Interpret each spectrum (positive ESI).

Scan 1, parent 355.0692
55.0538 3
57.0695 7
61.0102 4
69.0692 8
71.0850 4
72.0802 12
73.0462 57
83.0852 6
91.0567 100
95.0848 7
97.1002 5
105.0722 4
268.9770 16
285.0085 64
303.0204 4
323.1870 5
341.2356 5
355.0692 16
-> Reads as siloxane background ion. Confidence 0.95. Observed at 843 s.

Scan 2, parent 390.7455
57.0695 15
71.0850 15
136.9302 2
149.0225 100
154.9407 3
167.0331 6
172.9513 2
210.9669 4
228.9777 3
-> Small ions: 71.0850 C5H11+, 57.0695 C4H9+. Formula: undetermined. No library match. Observed at 842 s.

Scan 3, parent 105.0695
51.0226 23 C4H3+ (C4H6 lost)
53.0383 3
65.0380 5 C5H5+ (C3H4 lost)
77.0077 2
77.0380 31 C6H5+ (C2H4 lost)
79.0536 68 C6H7+ (C2H2 lost)
95.0484 81
103.0535 39
105.0691 100 C8H9+ (precursor)
-> The ion is C8H9+. Confidence 1.00. Observed at 837 s.

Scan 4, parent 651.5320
55.0539 32 C4H7+
57.0695 100 C4H9+
67.0537 85 C5H7+
69.0694 34 C5H9+
71.0850 80 C5H11+
79.0537 69 C6H7+
81.0693 84 C6H9+
83.0849 30 C6H11+
85.1006 45 C6H13+
91.0536 91 C7H7+
93.0692 59 C7H9+
95.0849 85 C7H11+
105.0692 48 C8H9+
109.1005 42 C8H13+
117.0692 40 C9H9+
119.0848 38 C9H11+
131.0848 44 C10H11+
651.5323 46 C43H71O4+ (precursor)
-> Tentative composition C43H71O4+. Observed at 852 s.

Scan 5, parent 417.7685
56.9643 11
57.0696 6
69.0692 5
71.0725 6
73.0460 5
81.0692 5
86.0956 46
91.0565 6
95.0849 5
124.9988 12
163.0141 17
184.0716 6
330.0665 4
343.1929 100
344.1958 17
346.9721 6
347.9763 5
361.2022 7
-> Small ions: 86.0956 C5H12N+, 81.0692 C6H9+, 69.0692 C5H9+, 57.0696 C4H9+. Formula: undetermined. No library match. Observed at 848 s.

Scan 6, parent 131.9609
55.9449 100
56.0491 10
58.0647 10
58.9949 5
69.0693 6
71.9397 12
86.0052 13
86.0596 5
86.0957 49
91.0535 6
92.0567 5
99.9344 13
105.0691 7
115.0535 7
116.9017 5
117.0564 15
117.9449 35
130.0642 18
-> Reads as inorganic or metal-containing ion. A better scan would help confirm this. Confidence 0.78. Observed at 849 s.

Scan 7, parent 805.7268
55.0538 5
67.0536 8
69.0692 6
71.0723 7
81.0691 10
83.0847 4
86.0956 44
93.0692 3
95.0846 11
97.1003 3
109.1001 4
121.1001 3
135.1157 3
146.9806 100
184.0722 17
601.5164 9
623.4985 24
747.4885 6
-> Small ions: 95.0846 C7H11+, 86.0956 C5H12N+, 81.0691 C6H9+, 69.0692 C5H9+, 67.0536 C5H7+. Formula: undetermined. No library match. Observed at 844 s.

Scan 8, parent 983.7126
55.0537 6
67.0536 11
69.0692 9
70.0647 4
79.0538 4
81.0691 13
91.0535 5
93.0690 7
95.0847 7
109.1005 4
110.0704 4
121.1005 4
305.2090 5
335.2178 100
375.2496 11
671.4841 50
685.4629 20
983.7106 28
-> Small ions: 95.0847 C7H11+, 93.0690 C7H9+, 91.0535 C7H7+, 81.0691 C6H9+, 69.0692 C5H9+, 67.0536 C5H7+, 55.0537 C4H7+. Formula: undetermined. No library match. Observed at 841 s.

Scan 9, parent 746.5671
55.0538 3
67.0537 8 C5H7+
69.0693 5 C5H9+
81.0692 9 C6H9+
86.0958 14 C5H12N+
91.0536 3
93.0693 5 C7H9+
95.0849 8 C7H11+
109.1005 4
124.9990 7 C2H6O4P+
146.9809 61
147.9844 4
184.0726 100 C5H15NO4P+
185.0759 26
186.0771 9
385.2736 6
602.5214 5 C35H73NO4P+
624.5051 12 C37H71NO4P+
-> Probably PC 33:1, C41H80NO8P, as [M+H]+. Confidence 0.82. Observed at 844 s.

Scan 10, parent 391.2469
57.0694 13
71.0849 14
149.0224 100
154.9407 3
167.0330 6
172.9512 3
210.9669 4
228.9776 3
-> Tentative formulas, best first: C23H35O5+ (score 0.68, explains 65%). The first would be C23H34O5 as [M+H]+. Under C23H35O5+: fragment formulas: 167.0330 C8H7O4+, 149.0224 C8H5O3+, 71.0849 C5H11+, 57.0694 C4H9+. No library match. Observed at 846 s.

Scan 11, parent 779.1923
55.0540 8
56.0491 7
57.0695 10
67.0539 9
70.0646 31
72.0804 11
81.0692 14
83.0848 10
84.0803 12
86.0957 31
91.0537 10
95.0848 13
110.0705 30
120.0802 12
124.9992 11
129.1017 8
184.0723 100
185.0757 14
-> Small ions: 129.1017 C6H13N2O+, 120.0802 C8H10N+, 110.0705 C5H8N3+, 95.0848 C7H11+, 91.0537 C7H7+, 86.0957 C5H12N+, 84.0803 C5H10N+, 83.0848 C6H11+, 81.0692 C6H9+, 72.0804 C4H10N+, 70.0646 C4H8N+, 67.0539 C5H7+, 57.0695 C4H9+, 56.0491 C3H6N+, 55.0540 C4H7+. Formula: undetermined. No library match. Observed at 836 s.

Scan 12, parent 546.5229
57.0694 20 C4H9+
67.0537 17 C5H7+
69.0693 11 C5H9+
71.0849 12 C5H11+
81.0692 24 C6H9+
83.0849 10 C6H11+
95.0848 26 C7H11+
97.1004 8 C7H13+
109.1004 16 C8H13+
123.1163 8 C9H15+
250.2520 12 C17H32N+
251.2558 8
262.2518 90 C18H32N+
263.2554 100
264.2680 17
265.2700 15
280.2619 11 C18H34NO+
281.2656 11
-> The ion is C36H68NO2+. Confidence 1.00. Observed at 848 s.

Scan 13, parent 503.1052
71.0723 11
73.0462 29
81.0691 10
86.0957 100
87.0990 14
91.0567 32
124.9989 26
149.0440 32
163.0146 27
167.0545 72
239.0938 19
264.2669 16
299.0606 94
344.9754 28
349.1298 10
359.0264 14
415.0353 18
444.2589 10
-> Reads as metal adduct ion. Confidence 0.77. Observed at 844 s.

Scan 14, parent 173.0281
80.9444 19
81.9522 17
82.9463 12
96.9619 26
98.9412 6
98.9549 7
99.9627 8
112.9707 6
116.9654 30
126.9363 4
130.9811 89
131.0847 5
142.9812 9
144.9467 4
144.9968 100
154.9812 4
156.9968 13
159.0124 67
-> Reads as inorganic or metal-containing ion. A better scan would help confirm this. Confidence 0.78. Observed at 843 s.

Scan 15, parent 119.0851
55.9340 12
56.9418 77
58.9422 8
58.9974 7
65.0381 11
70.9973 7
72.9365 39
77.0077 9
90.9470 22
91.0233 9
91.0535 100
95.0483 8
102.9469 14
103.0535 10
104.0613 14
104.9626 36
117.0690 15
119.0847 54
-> Tentative composition C9H11+. Much of the strong signal is not assigned to this ion. Observed at 838 s.

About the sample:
Mass spectrometer: Orbitrap Fusion Lumos
Study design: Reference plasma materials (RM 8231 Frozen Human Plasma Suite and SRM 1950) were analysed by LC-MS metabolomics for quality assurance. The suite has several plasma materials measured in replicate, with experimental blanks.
Run type: blank
Method: C18 HSS T3, positive mode
Title: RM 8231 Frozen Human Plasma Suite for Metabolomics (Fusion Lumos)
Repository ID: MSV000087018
